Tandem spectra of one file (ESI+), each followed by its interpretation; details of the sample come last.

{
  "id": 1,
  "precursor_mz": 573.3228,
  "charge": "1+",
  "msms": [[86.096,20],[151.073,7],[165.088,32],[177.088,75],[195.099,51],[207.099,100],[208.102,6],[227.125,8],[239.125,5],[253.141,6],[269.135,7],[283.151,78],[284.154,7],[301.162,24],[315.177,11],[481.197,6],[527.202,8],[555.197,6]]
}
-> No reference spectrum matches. Formula: undetermined. Small ions: 86.096 C5H12N+. Often a marker: 86.096 (leucine or isoleucine immonium); isomers are possible. Retention time: 4.5 min.

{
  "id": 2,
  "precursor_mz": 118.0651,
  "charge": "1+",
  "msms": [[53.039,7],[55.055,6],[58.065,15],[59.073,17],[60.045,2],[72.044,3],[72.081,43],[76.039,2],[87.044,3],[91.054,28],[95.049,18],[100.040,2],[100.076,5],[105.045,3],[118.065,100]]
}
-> Tentative composition C8H8N+. Retention time: 4.5 min.

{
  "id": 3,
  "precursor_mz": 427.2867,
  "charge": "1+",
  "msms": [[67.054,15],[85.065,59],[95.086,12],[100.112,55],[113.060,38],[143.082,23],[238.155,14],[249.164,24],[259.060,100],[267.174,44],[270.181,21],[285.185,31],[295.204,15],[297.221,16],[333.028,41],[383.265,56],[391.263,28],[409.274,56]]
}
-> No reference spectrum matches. Formula: undetermined. Small ions: 143.082 C6H11N2O2+, 113.060 C6H9O2+, 100.112 C6H14N+, 95.086 C7H11+, 85.065 C5H9O+, 67.054 C5H7+. Retention time: 4.5 min.

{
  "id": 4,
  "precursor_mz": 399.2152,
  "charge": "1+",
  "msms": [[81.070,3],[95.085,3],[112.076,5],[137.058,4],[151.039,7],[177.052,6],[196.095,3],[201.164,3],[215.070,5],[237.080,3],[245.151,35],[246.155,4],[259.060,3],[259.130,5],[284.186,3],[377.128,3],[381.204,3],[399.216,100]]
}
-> C22H32NaO5+; most likely C22H32O5 as [M+Na]+. No structure assigned. This scan alone may not settle the call. Retention time: 4.5 min.
Assigned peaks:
  81.070: C6H9+
  95.085: C7H11+
  137.058: C6H10NaO2+
  151.039: C8H7O3+
  177.052: C8H10NaO3+
  201.164: C15H21+
  215.070: C13H11O3+
  245.151: C14H22NaO2+
  259.130: C14H20NaO3+
  381.204: C22H30NaO4+ (H2O lost)
  399.216: C22H32NaO5+ (precursor)

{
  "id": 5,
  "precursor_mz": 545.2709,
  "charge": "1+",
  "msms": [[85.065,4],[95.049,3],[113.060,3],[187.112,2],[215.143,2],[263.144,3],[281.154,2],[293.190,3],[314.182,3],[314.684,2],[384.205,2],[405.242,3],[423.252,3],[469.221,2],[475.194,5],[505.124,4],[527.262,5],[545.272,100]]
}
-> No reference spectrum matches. Formula: undetermined. Small ions: 113.060 C6H9O2+, 95.049 C6H7O+, 85.065 C5H9O+. Retention time: 4.5 min.

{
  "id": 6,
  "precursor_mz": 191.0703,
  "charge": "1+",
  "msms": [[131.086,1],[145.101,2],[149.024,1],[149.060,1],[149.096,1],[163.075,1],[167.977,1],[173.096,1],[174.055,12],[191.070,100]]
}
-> Tentative composition C11H11O3+. This scan alone may not settle the call. Retention time: 4.5 min.

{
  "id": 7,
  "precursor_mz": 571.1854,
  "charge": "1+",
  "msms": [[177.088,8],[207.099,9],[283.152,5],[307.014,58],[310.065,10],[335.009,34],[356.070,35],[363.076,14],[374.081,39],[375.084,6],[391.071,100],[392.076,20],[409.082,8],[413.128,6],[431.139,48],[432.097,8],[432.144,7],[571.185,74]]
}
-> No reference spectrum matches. Formula: undetermined. Retention time: 4.5 min.

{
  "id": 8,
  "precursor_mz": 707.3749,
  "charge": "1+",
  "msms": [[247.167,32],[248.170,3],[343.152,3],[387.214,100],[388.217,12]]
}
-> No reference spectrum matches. Tentative formulas, best first: C39H56NaO10+ (score 0.13, explains 88%). Retention time: 4.5 min.

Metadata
Organism or sample type: Alternaria
Instrument: Q Exactive
Preparation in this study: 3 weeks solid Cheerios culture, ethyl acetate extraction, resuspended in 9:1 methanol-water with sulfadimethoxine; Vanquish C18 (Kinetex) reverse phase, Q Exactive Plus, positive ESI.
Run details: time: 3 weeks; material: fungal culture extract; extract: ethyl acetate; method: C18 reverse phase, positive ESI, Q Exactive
Data set: Chemical and Genetic Fungal Diversity
